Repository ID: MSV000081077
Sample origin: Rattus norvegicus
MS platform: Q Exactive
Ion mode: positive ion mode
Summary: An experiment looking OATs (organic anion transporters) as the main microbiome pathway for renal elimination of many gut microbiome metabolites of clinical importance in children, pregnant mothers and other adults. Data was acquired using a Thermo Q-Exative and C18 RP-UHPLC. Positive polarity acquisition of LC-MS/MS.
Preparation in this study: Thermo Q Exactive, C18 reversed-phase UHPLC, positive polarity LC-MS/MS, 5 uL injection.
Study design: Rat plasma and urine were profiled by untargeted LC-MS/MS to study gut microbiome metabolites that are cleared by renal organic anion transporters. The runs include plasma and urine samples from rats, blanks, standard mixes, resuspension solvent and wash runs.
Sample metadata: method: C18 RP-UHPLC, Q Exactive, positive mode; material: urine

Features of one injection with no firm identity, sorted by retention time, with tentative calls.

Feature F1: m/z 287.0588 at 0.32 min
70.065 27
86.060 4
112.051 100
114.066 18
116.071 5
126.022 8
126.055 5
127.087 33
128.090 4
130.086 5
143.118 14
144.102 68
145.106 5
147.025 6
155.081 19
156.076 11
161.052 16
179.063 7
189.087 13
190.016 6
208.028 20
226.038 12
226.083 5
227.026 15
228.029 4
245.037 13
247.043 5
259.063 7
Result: By mass alone: 70.065 C4H8N+.

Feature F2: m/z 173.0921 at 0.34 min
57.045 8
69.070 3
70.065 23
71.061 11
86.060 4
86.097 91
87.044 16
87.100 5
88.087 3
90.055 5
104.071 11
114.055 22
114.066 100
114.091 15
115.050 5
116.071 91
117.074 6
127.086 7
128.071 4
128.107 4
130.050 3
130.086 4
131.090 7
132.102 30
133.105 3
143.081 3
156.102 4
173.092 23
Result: Ion C7H13N2O3+, likely [M+H]+ of C7H12N2O3; structure open. (p = 0.91).
Ranked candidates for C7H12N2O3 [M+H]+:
Glycyl-L-proline, NCC(=O)N1CCCC1C(=O)O (0.17)
not listed (0.83)
Fragment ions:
m/z 173.092 precursor
m/z 130.086 C6H12NO2+ (HNCO lost)
m/z 127.086 C6H11N2O+ (CH2O2 lost)
m/z 116.071 C5H10NO2+ (C2H3NO lost)
m/z 115.050 C4H7N2O2+ (C3H6O lost)
m/z 114.091 C6H12NO+ (CHNO2 lost)
m/z 114.055 C5H8NO2+ (C2H5NO lost)
m/z 104.071 C4H10NO2+ (C3H3NO lost)
m/z 90.055 C3H8NO2+ (C4H5NO lost)
m/z 87.044 C4H7O2+ (C3H6N2O lost)
m/z 86.097 C5H12N+ (C2HNO3 lost)
m/z 86.060 C4H8NO+ (C3H5NO2 lost)
m/z 71.061 C3H7N2+ (C4H6O3 lost)
m/z 70.065 C4H8N+ (C3H5NO3 lost)
m/z 57.045 C2H5N2+ (C5H8O3 lost)

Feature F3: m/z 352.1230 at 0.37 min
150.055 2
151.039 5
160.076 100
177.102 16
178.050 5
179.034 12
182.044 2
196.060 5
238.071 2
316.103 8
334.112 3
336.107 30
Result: No confident match or formula.

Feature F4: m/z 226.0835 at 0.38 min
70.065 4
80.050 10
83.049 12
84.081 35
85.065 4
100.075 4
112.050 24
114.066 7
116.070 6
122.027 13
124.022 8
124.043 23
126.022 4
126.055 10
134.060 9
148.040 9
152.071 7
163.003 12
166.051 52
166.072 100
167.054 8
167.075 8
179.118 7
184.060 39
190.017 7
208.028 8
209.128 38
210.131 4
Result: Ion formula probably C9H12N3O4+. This spectrum alone may not be enough to confirm it.

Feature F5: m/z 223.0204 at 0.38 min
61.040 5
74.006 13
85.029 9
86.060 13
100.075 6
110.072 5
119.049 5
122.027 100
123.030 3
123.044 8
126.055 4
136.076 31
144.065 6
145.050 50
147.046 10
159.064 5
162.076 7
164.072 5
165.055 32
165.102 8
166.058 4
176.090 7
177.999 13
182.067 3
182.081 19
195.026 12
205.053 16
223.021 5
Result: Ion formula probably C6H11N2O3S2+. This spectrum alone may not be enough to confirm it. (p = 0.78).
Ranked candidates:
Cystine, NC(CSSCC(N)C(=O)O)C(=O)O as [M+H-H2O]+ (0.30)
7-amino-6-oxo-1,2,5-dithiazocane-4-carboxylic acid, NC1CSSCC(C(=O)O)NC1=O as [M+H]+ (0.10)
3,8-diamino-1,5,6-oxadithionane-2,9-dione, NC1CSSCC(N)C(=O)OC1=O as [M+H]+ (0.03)
not listed (0.57)
Fragment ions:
m/z 223.021 precursor
m/z 195.026 C5H11N2O2S2+ (CO lost)
m/z 177.999 C5H8NO2S2+ (CH3NO lost)
m/z 144.065 C6H10NO3+ (HNS2 lost)
m/z 126.055 C6H8NO2+ (H3NOS2 lost)
m/z 122.027 C3H8NO2S+ (C3H3NOS lost)
m/z 100.075 C5H10NO+ (CHNO2S2 lost)
m/z 86.060 C4H8NO+ (C2H3NO2S2 lost)
m/z 85.029 C4H5O2+ (C2H6N2OS2 lost)
m/z 74.006 C2H4NS+ (C4H7NO3S lost)

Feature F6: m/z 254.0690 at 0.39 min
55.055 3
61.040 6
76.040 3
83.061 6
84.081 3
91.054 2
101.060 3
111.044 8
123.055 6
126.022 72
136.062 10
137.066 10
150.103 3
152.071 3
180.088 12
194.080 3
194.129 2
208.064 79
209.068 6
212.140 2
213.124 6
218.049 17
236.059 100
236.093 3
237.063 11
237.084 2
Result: Formula candidates: C8H16NO6S+ (64% of fragment height); C11H13ClN3O2+ (76% of fragment height). Precursor loses H2O to 236.059, 2 H2O to 218.049, CH2O2 to 208.064. By mass alone: 83.061 C4H7N2+.

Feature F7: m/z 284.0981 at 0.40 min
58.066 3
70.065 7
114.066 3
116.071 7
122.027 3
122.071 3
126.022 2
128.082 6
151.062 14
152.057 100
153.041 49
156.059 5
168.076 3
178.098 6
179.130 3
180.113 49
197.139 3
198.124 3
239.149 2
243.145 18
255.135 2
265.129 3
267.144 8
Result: [M+H]+ of C10H13N5O5; probably Guanosine, Nc1nc2c(ncn2C2OC(CO)C(O)C2O)c(=O)[nH]1 or a near isomer. (p = 0.80).
Ranked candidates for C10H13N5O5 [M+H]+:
Guanosine, Nc1nc2c(ncn2C2OC(CO)C(O)C2O)c(=O)[nH]1 (0.44)
Crotonoside, Nc1nc(O)nc2c1ncn2C1OC(CO)C(O)C1O (0.04)
Nc1nc2c(ncn2CC2OC(O)C(O)C2O)c(=O)[nH]1 (0.04)
O=c1[nH]c(NC2OCC(O)C(O)C2O)nc2nc[nH]c12 (0.04)
Nc1nc2c(ncn2C2(O)COC(CO)C2O)c(=O)[nH]1 (0.03)
not listed (0.41)
Fragment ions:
m/z 180.113 C9H14N3O+ (CN2O4 lost)
m/z 178.098 C9H12N3O+ (CH2N2O4 lost)
m/z 153.041 C5H5N4O2+ (C5H9NO3 lost)
m/z 152.057 C5H6N5O+ (C5H8O4 lost)
m/z 151.062 C6H7N4O+ (C4H7NO4 lost)
m/z 128.082 C5H10N3O+ (C5H4N2O4 lost)
m/z 116.071 C5H10NO2+ (C5H4N4O3 lost)
m/z 70.065 C4H8N+

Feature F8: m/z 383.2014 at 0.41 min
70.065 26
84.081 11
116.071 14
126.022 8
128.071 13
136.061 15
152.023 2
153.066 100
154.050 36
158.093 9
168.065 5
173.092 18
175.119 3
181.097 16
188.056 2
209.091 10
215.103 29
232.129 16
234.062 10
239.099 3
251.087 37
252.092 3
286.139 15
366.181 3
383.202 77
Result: By mass alone: 128.071 C6H10NO2+, 116.071 C5H10NO2+, 84.081 C5H10N+, 70.065 C4H8N+.

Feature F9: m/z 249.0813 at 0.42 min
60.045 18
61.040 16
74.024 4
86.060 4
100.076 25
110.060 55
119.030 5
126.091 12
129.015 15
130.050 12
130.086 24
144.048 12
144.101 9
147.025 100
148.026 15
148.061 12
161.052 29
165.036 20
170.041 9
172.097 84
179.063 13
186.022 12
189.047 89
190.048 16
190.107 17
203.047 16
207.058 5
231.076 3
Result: No confident match or formula.

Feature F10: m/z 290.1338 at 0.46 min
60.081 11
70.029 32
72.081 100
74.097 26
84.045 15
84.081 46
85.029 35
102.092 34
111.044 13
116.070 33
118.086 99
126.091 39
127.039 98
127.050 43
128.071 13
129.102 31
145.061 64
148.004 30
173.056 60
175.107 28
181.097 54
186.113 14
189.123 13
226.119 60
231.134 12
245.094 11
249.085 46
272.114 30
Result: Ion formula probably C11H20N3O6+. (p = 0.70).
Ranked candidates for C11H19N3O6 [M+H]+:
Asp-Gly-Val, CC(C)C(NC(=O)CNC(=O)C(N)CC(=O)O)C(=O)O (0.18)
Gly-Asp-Val, CC(C)C(NC(=O)C(CC(=O)O)NC(=O)CN)C(=O)O (0.15)
CCCC(NC(=O)CNC(=O)C(N)CC(=O)O)C(=O)O (in silico) (0.04)
not listed (0.63)
Fragment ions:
m/z 231.134 C10H19N2O4+ (CHNO2 lost)
m/z 226.119 C10H16N3O3+ (CH2O2 + H2O lost)
m/z 189.123 C8H17N2O3+ (C3H3NO3 lost)
m/z 186.113 C9H16NO3+ (C2H4N2O3 lost)
m/z 181.097 C9H13N2O2+ (C2H7NO4 lost)
m/z 175.107 C7H15N2O3+ (C4H5NO3 lost)
m/z 173.056 C6H9N2O4+ (C5H11NO2 lost)
m/z 145.061 C5H9N2O3+ (C6H11NO3 lost)
m/z 129.102 C6H13N2O+ (C5H7NO5 lost)
m/z 128.071 C6H10NO2+ (C5H10N2O4 lost)
m/z 127.050 C5H7N2O2+ (C6H13NO4 lost)
m/z 127.039 C6H7O3+ (C5H13N3O3 lost)
m/z 126.091 C7H12NO+ (C4H8N2O5 lost)
m/z 118.086 C5H12NO2+ (C6H8N2O4 lost)
m/z 116.070 C5H10NO2+ (C6H10N2O4 lost)
m/z 111.044 C6H7O2+ (C5H13N3O4 lost)
m/z 102.092 C5H12NO+ (C6H8N2O5 lost)
m/z 85.029 C4H5O2+
m/z 84.081 C5H10N+
m/z 84.045 C4H6NO+
m/z 74.097 C4H12N+
m/z 72.081 C4H10N+
m/z 70.029 C3H4NO+
m/z 60.081 C3H10N+

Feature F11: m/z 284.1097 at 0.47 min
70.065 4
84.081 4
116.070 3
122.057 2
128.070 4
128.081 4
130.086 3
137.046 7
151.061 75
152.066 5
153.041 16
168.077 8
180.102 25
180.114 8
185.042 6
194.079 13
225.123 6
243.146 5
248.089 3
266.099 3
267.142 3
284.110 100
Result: Composition C11H19NNaO6+; not identified further. Another ion of the same compound would help confirm this.

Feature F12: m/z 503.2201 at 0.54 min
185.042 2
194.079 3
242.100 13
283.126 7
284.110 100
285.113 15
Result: Formula candidates: C20H36N2NaO11+ (91% of fragment height).

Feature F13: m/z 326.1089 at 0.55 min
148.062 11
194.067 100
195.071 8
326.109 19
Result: Ion C12H16N5O6+, likely [M+H]+ of C12H15N5O6; structure open. (p = 0.89).
Fragment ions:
m/z 326.109 precursor
m/z 194.067 C7H8N5O2+ (C5H8O4 lost)
m/z 148.062 C6H6N5+ (C6H10O6 lost)

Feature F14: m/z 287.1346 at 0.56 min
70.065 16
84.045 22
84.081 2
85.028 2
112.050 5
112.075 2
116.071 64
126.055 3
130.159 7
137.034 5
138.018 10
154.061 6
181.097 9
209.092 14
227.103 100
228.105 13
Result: Ion C11H19N4O5+, likely [M+H]+ of C11H18N4O5; structure open. Likely class: Carboxylic acids and derivatives. (p = 0.82).
Fragment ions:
m/z 227.103 C10H15N2O4+ (CH4N2O lost)
m/z 209.092 C10H13N2O3+ (CH6N2O2 lost)
m/z 181.097 C9H13N2O2+ (C2H6N2O3 lost)
m/z 154.061 C6H8N3O2+ (C5H11NO3 lost)
m/z 138.018 C6H4NO3+ (C5H15N3O2 lost)
m/z 137.034 C6H5N2O2+ (C5H14N2O3 lost)
m/z 116.071 C5H10NO2+ (C6H9N3O3 lost)
m/z 112.050 C4H6N3O+ (C7H13NO4 lost)
m/z 84.045 C4H6NO+
m/z 70.065 C4H8N+

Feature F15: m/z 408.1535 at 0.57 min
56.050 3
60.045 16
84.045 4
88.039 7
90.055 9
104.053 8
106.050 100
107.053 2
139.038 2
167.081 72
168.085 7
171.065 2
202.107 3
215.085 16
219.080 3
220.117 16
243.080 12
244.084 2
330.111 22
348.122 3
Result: By mass alone: 106.050 C3H8NO3+, 90.055 C3H8NO2+, 88.039 C3H6NO2+, 60.045 C2H6NO+.

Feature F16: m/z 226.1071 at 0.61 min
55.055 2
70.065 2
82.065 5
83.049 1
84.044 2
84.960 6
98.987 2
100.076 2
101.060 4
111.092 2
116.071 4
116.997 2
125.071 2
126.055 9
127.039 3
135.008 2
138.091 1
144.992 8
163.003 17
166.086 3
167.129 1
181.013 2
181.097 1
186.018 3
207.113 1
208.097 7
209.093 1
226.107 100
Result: Ion formula probably C11H16NO4+. Another ion of the same compound would help confirm this. (p = 0.77).
Fragment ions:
m/z 226.107 precursor
m/z 208.097 C11H14NO3+ (H2O lost)
m/z 166.086 C9H12NO2+ (C2H4O2 lost)
m/z 138.091 C8H12NO+ (C3H4O3 lost)
m/z 127.039 C6H7O3+ (C5H9NO lost)
m/z 126.055 C6H8NO2+ (C5H8O2 lost)
m/z 116.071 C5H10NO2+ (C6H6O2 lost)
m/z 101.060 C5H9O2+ (C6H7NO2 lost)
m/z 100.076 C5H10NO+ (C6H6O3 lost)
m/z 84.044 C4H6NO+ (C7H10O3 lost)
m/z 83.049 C5H7O+ (C6H9NO3 lost)
m/z 82.065 C5H8N+ (C6H8O4 lost)
m/z 70.065 C4H8N+ (C7H8O4 lost)
m/z 55.055 C4H7+ (C7H9NO4 lost)

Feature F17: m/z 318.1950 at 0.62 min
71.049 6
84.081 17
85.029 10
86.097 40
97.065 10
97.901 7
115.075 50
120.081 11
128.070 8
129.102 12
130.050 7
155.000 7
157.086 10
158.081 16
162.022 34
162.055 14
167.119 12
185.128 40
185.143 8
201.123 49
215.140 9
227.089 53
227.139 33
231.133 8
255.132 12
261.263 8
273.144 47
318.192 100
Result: By mass alone: 167.119 C9H15N2O+, 120.081 C8H10N+, 115.075 C6H11O2+, 97.065 C6H9O+, 86.097 C5H12N+, 85.029 C4H5O2+, 84.081 C5H10N+, 71.049 C4H7O+.

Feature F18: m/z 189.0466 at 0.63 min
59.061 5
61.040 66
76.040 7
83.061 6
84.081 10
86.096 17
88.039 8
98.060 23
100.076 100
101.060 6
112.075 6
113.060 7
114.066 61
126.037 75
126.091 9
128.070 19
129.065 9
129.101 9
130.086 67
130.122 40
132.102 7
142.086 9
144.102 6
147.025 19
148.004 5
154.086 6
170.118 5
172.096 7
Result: By mass alone: 88.039 C3H6NO2+, 76.040 C2H6NO2+.

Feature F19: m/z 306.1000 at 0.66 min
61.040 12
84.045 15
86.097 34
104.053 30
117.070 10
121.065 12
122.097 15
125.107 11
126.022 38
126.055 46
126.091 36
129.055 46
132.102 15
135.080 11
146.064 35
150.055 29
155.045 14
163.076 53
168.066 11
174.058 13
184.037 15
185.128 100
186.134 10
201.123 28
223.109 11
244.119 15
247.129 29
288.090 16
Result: Formula candidates: C14H17N3O3P+ (74% of fragment height). Precursor loses H2O to 288.090, C5H8O4 to 174.058. By mass alone: 126.055 C6H8NO2+, 125.107 C7H13N2+, 122.097 C8H12N+, 117.070 C9H9+, 86.097 C5H12N+, 84.045 C4H6NO+.
